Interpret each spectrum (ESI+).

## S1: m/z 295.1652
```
Mz=136.076 | i=100 | ann=C8H10NO+
Mz=295.165 | i=38 | ann=C15H23N2O4+ precursor
Mz=195.112 | i=37
Mz=119.051 | i=16
Mz=162.043 | i=13 | ann=C8H6N2O2+•
Mz=120.081 | i=13 | ann=C8H10N+
Mz=91.057 | i=12
Mz=137.078 | i=10
Mz=86.099 | i=8
Mz=96.046 | i=8
Mz=107.050 | i=8 | ann=C7H7O+
Mz=84.083 | i=7
Mz=150.093 | i=6 | ann=C9H12NO+
Mz=156.077 | i=6
```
[M+H]+ of C15H22N2O4; probably H-Tyr-Leu-OH, CC(C)CC(NC(=O)C(N)Cc1ccc(O)cc1)C(=O)O or a near isomer. This scan alone may not settle the call. It comes off at 3.1 min.

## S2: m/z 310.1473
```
Mz=146.027 | i=100 | ann=C5H8NO2S+
Mz=310.148 | i=46 | ann=C16H24NO3S+ precursor
Mz=100.022 | i=29 | ann=C4H6NS+
Mz=105.001 | i=7 | ann=C3H5O2S+
Mz=148.022 | i=6 | ann=C8H6NS+
Mz=120.080 | i=5 | ann=C8H10N+
Mz=84.084 | i=4
Mz=110.073 | i=4
Mz=86.098 | i=3
Mz=264.140 | i=3
```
Likely formula C16H23NO3S ([M+H]+, ion C16H24NO3S+). This scan alone may not settle the call. It comes off at 3.1 min.
Candidates for C16H23NO3S [M+H]+, with the chance of each: CCC(C)(C)c1ccc(OCC2NC(C(=O)O)CS2)cc1, p=21%; Cc1ccc(C(C)(C)C)c(OCC2NC(C(=O)O)CS2)c1, p=4%; other, p=75%

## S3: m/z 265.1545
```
Mz=120.081 | i=100 | ann=C8H10N+
Mz=72.082 | i=32
Mz=116.071 | i=20 | ann=C5H10NO2+
Mz=103.056 | i=10
Mz=166.084 | i=10
Mz=110.071 | i=9
Mz=121.083 | i=7
Mz=70.067 | i=6
Mz=177.055 | i=5 | ann=C10H9O3+
Mz=86.095 | i=5
Mz=178.083 | i=5
Mz=105.046 | i=5 | ann=C6H5N2+
Mz=134.096 | i=4 | ann=C9H12N+
Mz=130.065 | i=4 | ann=C9H8N+
```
Tentatively 2-(5-aminopentanoylamino)-3-phenylpropanoic acid, NCCCCC(=O)NC(Cc1ccccc1)C(=O)O (C14H20N2O3, [M+H]+). This scan alone may not settle the call. It comes off at 3.1 min.
Candidates for C14H20N2O3 [M+H]+, with the chance of each: 2-(5-aminopentanoylamino)-3-phenylpropanoic acid, NCCCCC(=O)NC(Cc1ccccc1)C(=O)O, p=69%; other, p=31%

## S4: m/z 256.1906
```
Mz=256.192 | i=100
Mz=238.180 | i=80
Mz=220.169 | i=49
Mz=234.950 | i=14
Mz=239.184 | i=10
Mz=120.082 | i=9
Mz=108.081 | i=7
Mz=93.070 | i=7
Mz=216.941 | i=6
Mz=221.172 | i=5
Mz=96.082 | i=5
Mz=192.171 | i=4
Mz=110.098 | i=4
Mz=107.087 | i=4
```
Ion formula C14H26NO3+; adduct and structure open. This scan alone may not settle the call. It comes off at 3.1 min.

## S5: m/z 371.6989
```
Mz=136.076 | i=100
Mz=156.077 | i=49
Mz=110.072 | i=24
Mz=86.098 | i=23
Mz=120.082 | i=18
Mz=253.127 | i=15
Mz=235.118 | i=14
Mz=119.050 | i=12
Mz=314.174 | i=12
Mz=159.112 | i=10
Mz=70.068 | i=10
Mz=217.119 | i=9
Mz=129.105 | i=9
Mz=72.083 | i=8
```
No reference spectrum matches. No formula scored well. Small ions: 156.077 C6H10N3O2+, 136.076 C8H10NO+. Possible markers: 136.076 (tyrosine immonium). It comes off at 3.1 min.

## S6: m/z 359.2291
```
Mz=86.098 | i=100
Mz=228.135 | i=97 | ann=C10H18N3O3+
Mz=183.113 | i=89 | ann=C9H15N2O2+
Mz=229.120 | i=40
Mz=84.045 | i=32 | ann=C4H6NO+
Mz=110.072 | i=28 | ann=C5H8N3+
Mz=118.087 | i=27 | ann=C5H12NO2+
Mz=131.119 | i=27 | ann=C6H15N2O+
Mz=120.082 | i=20
Mz=182.131 | i=19
Mz=83.063 | i=18
Mz=246.145 | i=17 | ann=C10H20N3O4+
Mz=208.097 | i=14
Mz=101.072 | i=13 | ann=C4H9N2O+
```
Likely formula C16H30N4O5 ([M+H]+, ion C16H31N4O5+). Class: Carboxylic acids and derivatives. It comes off at 3.2 min.
Candidates for C16H30N4O5 [M+H]+, with the chance of each: Ile-Gln-Val, CCC(C)C(N)C(=O)NC(CCC(N)=O)C(=O)NC(C(=O)O)C(C)C, p=19%; Leu-Gln-Val, CC(C)CC(N)C(=O)NC(CCC(N)=O)C(=O)NC(C(=O)O)C(C)C, p=9%; other, p=72%

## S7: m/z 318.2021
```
Mz=159.113 | i=100 | ann=C7H15N2O2+
Mz=86.098 | i=41
Mz=173.126 | i=22
Mz=102.092 | i=18 | ann=C5H12NO+
Mz=114.092 | i=14 | ann=C6H12NO+
Mz=72.083 | i=14
Mz=123.118 | i=14
Mz=128.108 | i=12 | ann=C7H14NO+
Mz=130.089 | i=9
Mz=219.115 | i=8
Mz=120.081 | i=8 | ann=C8H10N+
Mz=81.073 | i=8
Mz=159.080 | i=6 | ann=C11H11O+
Mz=160.115 | i=6
```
Likely formula C14H27N3O5 ([M+H]+, ion C14H28N3O5+). This scan alone may not settle the call. It comes off at 3.2 min.
Candidates for C14H27N3O5 [M+H]+, with the chance of each: Ser-Val-Leu, CC(C)CC(NC(=O)C(NC(=O)C(N)CO)C(C)C)C(=O)O, p=7%; Ser-Val-Ile, CCC(C)C(NC(=O)C(NC(=O)C(N)CO)C(C)C)C(=O)O, p=5%; Ser-Leu-Val, CC(C)CC(NC(=O)C(N)CO)C(=O)NC(C(=O)O)C(C)C, p=3%; other, p=85%

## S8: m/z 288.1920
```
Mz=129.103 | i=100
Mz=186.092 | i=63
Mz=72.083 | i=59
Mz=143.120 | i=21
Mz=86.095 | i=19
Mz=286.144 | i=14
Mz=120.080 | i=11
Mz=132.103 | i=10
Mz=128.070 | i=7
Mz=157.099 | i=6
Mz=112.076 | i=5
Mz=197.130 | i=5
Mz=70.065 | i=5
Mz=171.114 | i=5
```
Likely formula C13H25N3O4 ([M+H]+, ion C13H26N3O4+). Much of the strong signal is not assigned to this ion. It comes off at 3.2 min.

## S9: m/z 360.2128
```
Mz=86.098 | i=100
Mz=120.081 | i=70 | ann=C8H10N+
Mz=229.120 | i=53 | ann=C10H17N2O4+
Mz=243.134 | i=51 | ann=C11H19N2O4+
Mz=201.124 | i=45 | ann=C9H17N2O3+
Mz=102.055 | i=41 | ann=C4H8NO2+
Mz=197.128 | i=37
Mz=132.103 | i=37 | ann=C6H14NO2+
Mz=183.113 | i=36 | ann=C9H15N2O2+
Mz=72.082 | i=33
Mz=84.046 | i=26 | ann=C4H6NO+
Mz=215.141 | i=25 | ann=C10H19N2O3+
Mz=118.087 | i=19 | ann=C5H12NO2+
Mz=70.068 | i=16
```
Likely formula C16H29N3O6 ([M+H]+, ion C16H30N3O6+). It comes off at 3.3 min.

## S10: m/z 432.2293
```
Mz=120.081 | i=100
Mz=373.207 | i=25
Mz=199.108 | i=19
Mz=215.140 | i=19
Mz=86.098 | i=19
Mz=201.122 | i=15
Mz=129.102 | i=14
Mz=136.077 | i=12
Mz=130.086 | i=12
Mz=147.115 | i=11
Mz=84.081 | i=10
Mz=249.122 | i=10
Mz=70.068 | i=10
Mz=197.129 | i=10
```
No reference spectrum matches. No formula scored well. Small ions: 136.077 C8H10NO+, 130.086 C6H12NO2+, 120.081 C8H10N+, 84.081 C5H10N+. Possible markers: 120.081 (phenylalanine immonium). It comes off at 3.4 min.

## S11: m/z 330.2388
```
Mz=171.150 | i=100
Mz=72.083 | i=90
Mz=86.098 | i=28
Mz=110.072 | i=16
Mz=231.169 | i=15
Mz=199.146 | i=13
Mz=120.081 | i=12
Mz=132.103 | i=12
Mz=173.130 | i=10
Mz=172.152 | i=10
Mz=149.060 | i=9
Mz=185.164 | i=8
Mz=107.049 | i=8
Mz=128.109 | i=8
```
Ion formula C16H32N3O4+; adduct and structure open. This scan alone may not settle the call. It comes off at 3.4 min.

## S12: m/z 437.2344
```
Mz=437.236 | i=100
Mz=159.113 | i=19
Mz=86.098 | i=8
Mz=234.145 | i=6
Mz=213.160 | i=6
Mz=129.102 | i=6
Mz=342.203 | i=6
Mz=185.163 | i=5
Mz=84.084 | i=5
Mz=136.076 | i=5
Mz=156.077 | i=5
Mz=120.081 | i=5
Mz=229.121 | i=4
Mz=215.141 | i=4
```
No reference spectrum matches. No formula scored well. Small ions: 156.077 C6H10N3O2+, 136.076 C8H10NO+, 120.081 C8H10N+. Possible markers: 136.076 (tyrosine immonium), 120.081 (phenylalanine immonium). It comes off at 3.4 min.

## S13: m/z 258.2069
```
Mz=240.196 | i=100 | ann=C14H26NO2+
Mz=222.186 | i=40 | ann=C14H24NO+
Mz=258.206 | i=36 | ann=C14H28NO3+ precursor
Mz=241.200 | i=12
Mz=234.950 | i=8
Mz=70.068 | i=7
Mz=95.088 | i=6
Mz=81.071 | i=5
Mz=223.193 | i=4
Mz=252.959 | i=3
Mz=121.102 | i=3
```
Likely formula C14H27NO3 ([M+H]+, ion C14H28NO3+). This scan alone may not settle the call. It comes off at 3.4 min.
Candidates for C14H27NO3 [M+H]+, with the chance of each: CC1NC(CCCCCCCC(=O)O)CCC1O, p=10%; other, p=90%

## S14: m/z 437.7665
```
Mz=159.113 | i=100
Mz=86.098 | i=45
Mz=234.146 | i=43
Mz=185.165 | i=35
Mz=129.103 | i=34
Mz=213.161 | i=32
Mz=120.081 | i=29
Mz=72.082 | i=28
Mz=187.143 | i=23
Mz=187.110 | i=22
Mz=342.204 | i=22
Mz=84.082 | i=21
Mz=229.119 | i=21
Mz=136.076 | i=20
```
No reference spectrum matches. No formula scored well. Small ions: 159.113 C7H15N2O2+, 136.076 C8H10NO+, 129.103 C6H13N2O+, 120.081 C8H10N+. Possible markers: 136.076 (tyrosine immonium), 120.081 (phenylalanine immonium). It comes off at 3.5 min.

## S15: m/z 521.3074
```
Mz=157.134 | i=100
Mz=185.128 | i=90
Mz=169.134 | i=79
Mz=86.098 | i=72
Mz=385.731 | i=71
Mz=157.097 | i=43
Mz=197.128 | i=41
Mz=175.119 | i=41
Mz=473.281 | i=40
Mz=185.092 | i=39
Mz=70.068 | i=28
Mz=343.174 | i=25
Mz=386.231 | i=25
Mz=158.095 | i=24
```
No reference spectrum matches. No formula scored well. Small ions: 169.134 C9H17N2O+, 157.134 C8H17N2O+, 157.097 C7H13N2O2+. It comes off at 3.5 min.

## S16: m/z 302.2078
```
Mz=143.119 | i=100 | ann=C7H15N2O+
Mz=86.098 | i=84
Mz=121.065 | i=31 | ann=C8H9O+
Mz=300.161 | i=9
Mz=195.010 | i=9
Mz=120.082 | i=8 | ann=C8H10N+
Mz=144.123 | i=8
Mz=132.104 | i=7
Mz=162.054 | i=7
Mz=256.193 | i=7
Mz=84.083 | i=7
Mz=110.072 | i=6 | ann=C5H8N3+
Mz=107.049 | i=6 | ann=C7H7O+
Mz=150.092 | i=5 | ann=C9H12NO+
```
Tentative composition C14H28N3O4+. It comes off at 3.5 min.

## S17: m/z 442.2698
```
Mz=206.118 | i=100 | ann=C12H16NO2+
Mz=442.272 | i=27 | ann=C25H36N3O4+ precursor
Mz=277.192 | i=18 | ann=C16H25N2O2+
Mz=205.133 | i=17 | ann=C12H17N2O+
Mz=207.121 | i=13
Mz=276.208 | i=11 | ann=C16H26N3O+
Mz=294.217 | i=10 | ann=C16H28N3O2+
Mz=425.244 | i=10 | ann=C25H33N2O4+
Mz=136.076 | i=9 | ann=C8H10NO+
Mz=220.132 | i=8
Mz=107.049 | i=7 | ann=C7H7O+
Mz=223.143 | i=4
Mz=149.060 | i=4 | ann=C9H9O2+
Mz=72.083 | i=4
```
Likely formula C25H35N3O4 ([M+H]+, ion C25H36N3O4+). Class: Phenols. It comes off at 3.5 min.
Candidates for C25H35N3O4 [M+H]+, with the chance of each: NCCCCN(CCCNC(=O)CCc1ccc(O)cc1)C(=O)CCc1ccc(O)cc1 (in silico), p=11%; O=C(CCc1ccc(O)cc1)NCCCCNCCCNC(=O)CCc1ccc(O)cc1 (in silico), p=5%; other, p=84%

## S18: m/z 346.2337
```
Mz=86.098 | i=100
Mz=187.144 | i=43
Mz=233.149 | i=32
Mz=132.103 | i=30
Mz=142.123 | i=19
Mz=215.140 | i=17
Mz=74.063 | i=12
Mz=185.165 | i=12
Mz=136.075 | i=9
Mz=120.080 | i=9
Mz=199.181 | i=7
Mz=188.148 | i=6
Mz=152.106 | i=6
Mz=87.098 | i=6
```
Ion formula C16H32N3O5+; adduct and structure open. This scan alone may not settle the call. It comes off at 3.6 min.

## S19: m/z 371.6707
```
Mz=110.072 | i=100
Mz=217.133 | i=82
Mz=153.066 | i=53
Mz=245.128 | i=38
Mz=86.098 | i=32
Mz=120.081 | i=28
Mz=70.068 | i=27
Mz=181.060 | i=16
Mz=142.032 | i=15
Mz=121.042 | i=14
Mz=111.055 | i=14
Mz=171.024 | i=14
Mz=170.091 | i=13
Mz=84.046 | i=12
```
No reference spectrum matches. No formula scored well. Small ions: 153.066 C7H9N2O2+, 120.081 C8H10N+, 111.055 C5H7N2O+. Possible markers: 120.081 (phenylalanine immonium). It comes off at 3.6 min.

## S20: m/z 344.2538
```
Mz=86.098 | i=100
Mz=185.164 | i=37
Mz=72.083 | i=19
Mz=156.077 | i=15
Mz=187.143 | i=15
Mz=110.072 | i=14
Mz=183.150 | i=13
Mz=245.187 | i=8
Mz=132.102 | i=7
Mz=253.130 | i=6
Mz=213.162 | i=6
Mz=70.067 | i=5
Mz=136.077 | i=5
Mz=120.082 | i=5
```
Ion formula C17H34N3O4+; adduct and structure open. This scan alone may not settle the call. Much of the strong signal is not assigned to this ion. It comes off at 3.6 min.

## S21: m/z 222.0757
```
Mz=162.056 | i=100 | ann=C9H8NO2+
Mz=144.046 | i=25 | ann=C9H6NO+
Mz=134.061 | i=12 | ann=C8H8NO+
Mz=176.979 | i=10
Mz=174.985 | i=9
Mz=148.041 | i=9
Mz=156.974 | i=5
```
Likely formula C11H11NO4 ([M+H]+, ion C11H12NO4+). Class: Indoles and derivatives. This scan alone may not settle the call. It comes off at 3.6 min.
Candidates for C11H11NO4 [M+H]+, with the chance of each: 3,5-dihydroxy-3-(2-oxopropyl)-1H-indol-2-one, CC(=O)CC1(O)C(=O)Nc2ccc(O)cc21, p=19%; Methyl 5-hydroxyoxindole-3-acetate, COC(=O)CC1C(=O)Nc2ccc(O)cc21, p=14%; (7-hydroxy-2-oxo-3,4-dihydro-1H-quinolin-3-yl) acetate, CC(=O)OC1Cc2ccc(O)cc2NC1=O, p=3%; other, p=64%

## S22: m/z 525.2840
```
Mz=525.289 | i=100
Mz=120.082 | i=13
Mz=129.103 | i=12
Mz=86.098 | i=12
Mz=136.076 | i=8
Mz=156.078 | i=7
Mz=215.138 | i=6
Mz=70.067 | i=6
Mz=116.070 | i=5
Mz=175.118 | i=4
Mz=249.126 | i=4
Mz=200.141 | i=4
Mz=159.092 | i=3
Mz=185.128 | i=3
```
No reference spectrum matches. No formula scored well. Small ions: 159.092 C10H11N2+, 129.103 C6H13N2O+, 120.082 C8H10N+. Possible markers: 159.092 (tryptophan immonium), 120.082 (phenylalanine immonium). It comes off at 3.6 min.

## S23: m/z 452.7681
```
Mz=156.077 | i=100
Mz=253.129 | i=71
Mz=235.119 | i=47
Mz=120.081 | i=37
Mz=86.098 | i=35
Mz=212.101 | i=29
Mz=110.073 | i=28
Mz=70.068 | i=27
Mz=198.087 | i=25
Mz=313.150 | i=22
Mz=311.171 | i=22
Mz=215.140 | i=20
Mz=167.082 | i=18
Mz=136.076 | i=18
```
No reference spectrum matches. No formula scored well. Small ions: 136.076 C8H10NO+, 120.081 C8H10N+. Possible markers: 136.076 (tyrosine immonium), 120.081 (phenylalanine immonium). It comes off at 3.7 min.

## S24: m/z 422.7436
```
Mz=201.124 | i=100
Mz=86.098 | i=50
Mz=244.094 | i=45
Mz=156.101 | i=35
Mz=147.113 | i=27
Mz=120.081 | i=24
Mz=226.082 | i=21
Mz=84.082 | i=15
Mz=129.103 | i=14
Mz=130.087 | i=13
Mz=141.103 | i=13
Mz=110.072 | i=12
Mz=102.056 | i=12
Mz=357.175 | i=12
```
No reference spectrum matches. No formula scored well. Small ions: 147.113 C6H15N2O2+, 141.103 C7H13N2O+, 130.087 C6H12NO2+, 129.103 C6H13N2O+, 120.081 C8H10N+. Possible markers: 120.081 (phenylalanine immonium). It comes off at 3.7 min.

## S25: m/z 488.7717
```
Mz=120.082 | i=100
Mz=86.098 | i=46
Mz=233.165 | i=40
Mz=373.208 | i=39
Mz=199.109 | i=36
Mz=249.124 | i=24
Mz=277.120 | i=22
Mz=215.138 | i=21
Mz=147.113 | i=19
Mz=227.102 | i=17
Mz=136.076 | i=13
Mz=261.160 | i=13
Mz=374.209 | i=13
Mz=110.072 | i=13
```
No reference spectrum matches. No formula scored well. Small ions: 147.113 C6H15N2O2+, 136.076 C8H10NO+, 120.082 C8H10N+. Possible markers: 120.082 (phenylalanine immonium). It comes off at 3.7 min.

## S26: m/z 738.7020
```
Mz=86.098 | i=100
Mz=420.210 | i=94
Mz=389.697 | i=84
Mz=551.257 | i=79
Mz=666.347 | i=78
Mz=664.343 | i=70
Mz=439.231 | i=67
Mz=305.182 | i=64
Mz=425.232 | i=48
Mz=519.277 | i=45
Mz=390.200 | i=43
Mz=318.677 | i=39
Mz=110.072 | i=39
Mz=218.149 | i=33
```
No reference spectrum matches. No formula scored well. Small ions: 110.072 C5H8N3+. Possible markers: 110.072 (histidine immonium). It comes off at 3.7 min.

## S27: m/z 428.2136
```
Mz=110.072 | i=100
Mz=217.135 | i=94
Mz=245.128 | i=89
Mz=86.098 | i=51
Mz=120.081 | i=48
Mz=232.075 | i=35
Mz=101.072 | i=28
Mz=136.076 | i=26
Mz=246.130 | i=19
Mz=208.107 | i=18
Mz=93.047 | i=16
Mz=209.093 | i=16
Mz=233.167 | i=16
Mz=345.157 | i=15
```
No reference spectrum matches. No formula scored well. Small ions: 120.081 C8H10N+. Possible markers: 120.081 (phenylalanine immonium). It comes off at 3.7 min.

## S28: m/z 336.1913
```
Mz=120.081 | i=100 | ann=C8H10N+
Mz=86.097 | i=30 | ann=C5H12N+
Mz=177.103 | i=28 | ann=C10H13N2O+
Mz=143.119 | i=24 | ann=C7H15N2O+
Mz=166.087 | i=16 | ann=C9H12NO2+
Mz=121.083 | i=13
Mz=294.916 | i=9
Mz=130.086 | i=6 | ann=C6H12NO2+
Mz=132.102 | i=6 | ann=C6H14NO2+
Mz=276.909 | i=5
Mz=178.083 | i=5 | ann=C5H12N3O4+
Mz=175.120 | i=5
Mz=110.072 | i=5 | ann=C5H8N3+
Mz=336.189 | i=4 | ann=C17H26N3O4+ precursor
```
[M+H]+ of C17H25N3O4; a weak lead is Gly-Leu-Phe, CC(C)CC(NC(=O)CN)C(=O)NC(Cc1ccccc1)C(=O)O or something close to it. It comes off at 3.8 min.
Candidates for C17H25N3O4 [M+H]+, with the chance of each: Gly-Leu-Phe, CC(C)CC(NC(=O)CN)C(=O)NC(Cc1ccccc1)C(=O)O, p=29%; Gly-Phe-Leu, CC(C)CC(NC(=O)C(Cc1ccccc1)NC(=O)CN)C(=O)O, p=5%; Gly-Phe-Ile, CCC(C)C(NC(=O)C(Cc1ccccc1)NC(=O)CN)C(=O)O, p=5%; Gly-Ile-Phe, CCC(C)C(NC(=O)CN)C(=O)NC(Cc1ccccc1)C(=O)O, p=5%; other, p=56%

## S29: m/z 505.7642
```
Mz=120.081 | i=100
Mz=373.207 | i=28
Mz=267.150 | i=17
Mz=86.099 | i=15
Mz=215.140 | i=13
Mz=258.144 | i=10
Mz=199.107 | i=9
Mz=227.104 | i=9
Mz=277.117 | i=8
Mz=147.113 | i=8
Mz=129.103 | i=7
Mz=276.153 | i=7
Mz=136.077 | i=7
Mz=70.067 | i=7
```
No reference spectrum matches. No formula scored well. Small ions: 147.113 C6H15N2O2+, 136.077 C8H10NO+, 129.103 C6H13N2O+, 120.081 C8H10N+. Possible markers: 120.081 (phenylalanine immonium). It comes off at 3.8 min.

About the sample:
Sample origin: Mus musculus
Instrument: maXis
Preparation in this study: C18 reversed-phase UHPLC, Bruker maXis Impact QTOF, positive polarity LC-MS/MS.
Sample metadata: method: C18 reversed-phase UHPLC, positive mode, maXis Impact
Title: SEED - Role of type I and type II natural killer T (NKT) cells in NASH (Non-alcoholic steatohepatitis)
